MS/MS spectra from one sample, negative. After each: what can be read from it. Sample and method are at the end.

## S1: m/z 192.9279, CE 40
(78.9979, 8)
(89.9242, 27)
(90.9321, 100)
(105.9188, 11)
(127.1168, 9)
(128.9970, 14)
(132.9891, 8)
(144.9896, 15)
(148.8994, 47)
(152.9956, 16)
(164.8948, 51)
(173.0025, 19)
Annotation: Likely inorganic or metal-containing ion. It comes off at 6.3 min.

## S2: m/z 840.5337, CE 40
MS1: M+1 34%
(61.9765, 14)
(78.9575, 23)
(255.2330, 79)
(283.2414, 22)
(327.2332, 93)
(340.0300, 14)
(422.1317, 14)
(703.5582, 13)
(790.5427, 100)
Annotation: Ion formula probably C46H80ClNO8P-. It comes off at 6.4 min.
Annotated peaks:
- m/z 255.2330 C16H31O2-
- m/z 327.2332 C22H31O2-

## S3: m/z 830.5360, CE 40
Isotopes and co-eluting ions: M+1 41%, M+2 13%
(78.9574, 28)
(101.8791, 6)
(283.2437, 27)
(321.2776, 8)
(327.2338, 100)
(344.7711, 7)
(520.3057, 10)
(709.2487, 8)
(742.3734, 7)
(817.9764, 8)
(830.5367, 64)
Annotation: A weak lead: PS O-41:8, C47H78NO9P, [M-H]-. A better scan would help confirm this. It comes off at 6.6 min.
Annotated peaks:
- m/z 283.2437 C21H31-
- m/z 520.3057 C32H42NO5-
- m/z 830.5367 C47H77NO9P- precursor

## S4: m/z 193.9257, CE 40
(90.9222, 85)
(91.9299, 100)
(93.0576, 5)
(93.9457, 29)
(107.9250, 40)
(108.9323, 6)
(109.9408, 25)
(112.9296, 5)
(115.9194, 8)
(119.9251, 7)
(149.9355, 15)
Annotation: Likely inorganic or metal-containing ion. It comes off at 6.6 min.

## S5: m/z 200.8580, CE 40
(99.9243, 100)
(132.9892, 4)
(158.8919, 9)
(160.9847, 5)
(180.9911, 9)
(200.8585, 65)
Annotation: Likely inorganic or metal-containing ion. It comes off at 6.7 min.

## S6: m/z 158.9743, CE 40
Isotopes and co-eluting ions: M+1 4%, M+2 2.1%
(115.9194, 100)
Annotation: Likely inorganic or metal-containing ion. It comes off at 6.7 min.

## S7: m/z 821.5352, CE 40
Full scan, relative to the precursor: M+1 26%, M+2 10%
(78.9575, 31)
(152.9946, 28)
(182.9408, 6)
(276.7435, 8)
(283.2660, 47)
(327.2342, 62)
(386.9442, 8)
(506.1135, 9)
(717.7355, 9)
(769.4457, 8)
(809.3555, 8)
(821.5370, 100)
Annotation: Composition C46H78O10P-; not identified further. A better scan would help confirm this. It comes off at 6.8 min.

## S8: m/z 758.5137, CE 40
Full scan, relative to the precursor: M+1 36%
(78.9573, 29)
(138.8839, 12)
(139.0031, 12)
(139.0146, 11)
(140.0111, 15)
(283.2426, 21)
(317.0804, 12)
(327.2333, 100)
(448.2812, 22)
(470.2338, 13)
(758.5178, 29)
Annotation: Likely formula C44H74NO7P ([M-H]-, ion C44H73NO7P-). It comes off at 7.0 min.
Annotated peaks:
- m/z 140.0111 C2H7NO4P-
- m/z 283.2426 C21H31-
- m/z 327.2333 C22H31O2-
- m/z 758.5178 C44H73NO7P- precursor

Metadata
Organism: Mus musculus
MS platform: Thermo Q Exactive Plus Orbitrap
Treatment: sham surgery (control)
Material: heart
Genotype: Fgf21 floxed control (wild type)
Method: negative ion mode, reversed phase C18
Time: 3 days post-surgery
Run details: timepoint: 3 Days
Project: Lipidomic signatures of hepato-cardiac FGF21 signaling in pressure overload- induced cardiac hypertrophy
